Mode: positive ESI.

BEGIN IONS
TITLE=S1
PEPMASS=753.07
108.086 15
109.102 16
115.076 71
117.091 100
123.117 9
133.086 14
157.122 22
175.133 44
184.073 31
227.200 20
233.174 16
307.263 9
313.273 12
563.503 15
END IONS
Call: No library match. Formula: undetermined. Small ions: 123.117 C9H15+, 117.091 C6H13O2+, 115.076 C6H11O2+, 109.102 C8H13+. RT 3117 s.

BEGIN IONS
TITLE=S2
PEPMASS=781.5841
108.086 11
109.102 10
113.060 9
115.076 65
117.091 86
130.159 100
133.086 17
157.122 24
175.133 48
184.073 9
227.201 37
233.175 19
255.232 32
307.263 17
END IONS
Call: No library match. Formula: undetermined. Small ions: 130.159 C8H20N+, 117.091 C6H13O2+, 115.076 C6H11O2+, 113.060 C6H9O2+, 109.102 C8H13+. RT 3118 s.

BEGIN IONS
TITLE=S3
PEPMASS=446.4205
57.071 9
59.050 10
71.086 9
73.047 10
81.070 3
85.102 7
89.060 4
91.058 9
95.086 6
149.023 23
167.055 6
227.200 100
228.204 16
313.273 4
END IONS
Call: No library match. Formula: undetermined. Small ions: 95.086 C7H11+, 85.102 C6H13+, 71.086 C5H11+, 59.050 C3H7O+, 57.071 C4H9+. RT 3124 s.

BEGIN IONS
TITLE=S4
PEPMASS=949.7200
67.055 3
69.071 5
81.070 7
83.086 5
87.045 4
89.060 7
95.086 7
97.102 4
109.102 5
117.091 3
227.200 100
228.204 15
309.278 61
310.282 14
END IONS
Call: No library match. Formula: undetermined. Small ions: 95.086 C7H11+, 89.060 C4H9O2+, 83.086 C6H11+, 81.070 C6H9+. RT 3121 s.

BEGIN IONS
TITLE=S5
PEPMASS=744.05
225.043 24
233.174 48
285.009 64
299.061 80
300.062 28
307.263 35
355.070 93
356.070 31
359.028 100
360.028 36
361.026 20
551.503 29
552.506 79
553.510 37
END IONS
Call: Reads as siloxane background ion. Confidence 0.95. RT 3117 s.

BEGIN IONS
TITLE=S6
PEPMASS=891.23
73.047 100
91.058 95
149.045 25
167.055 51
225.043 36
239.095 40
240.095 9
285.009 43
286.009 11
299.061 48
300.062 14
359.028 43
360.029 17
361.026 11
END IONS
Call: Reads as siloxane background ion. Confidence 0.95. RT 3120 s.

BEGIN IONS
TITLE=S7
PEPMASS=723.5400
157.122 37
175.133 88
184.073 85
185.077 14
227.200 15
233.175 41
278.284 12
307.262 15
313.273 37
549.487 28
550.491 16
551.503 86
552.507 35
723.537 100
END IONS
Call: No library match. Formula: undetermined. RT 3120 s.

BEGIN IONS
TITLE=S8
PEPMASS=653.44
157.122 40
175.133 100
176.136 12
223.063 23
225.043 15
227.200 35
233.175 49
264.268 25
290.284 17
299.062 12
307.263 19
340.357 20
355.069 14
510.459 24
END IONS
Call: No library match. Formula: undetermined. RT 3117 s.

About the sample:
Source: Theonella swinhoei
Acquired on: Q Exactive
Preparation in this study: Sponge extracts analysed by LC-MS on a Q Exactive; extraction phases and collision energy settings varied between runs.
Project: Theonella swinhoei (white chemotype)
Repository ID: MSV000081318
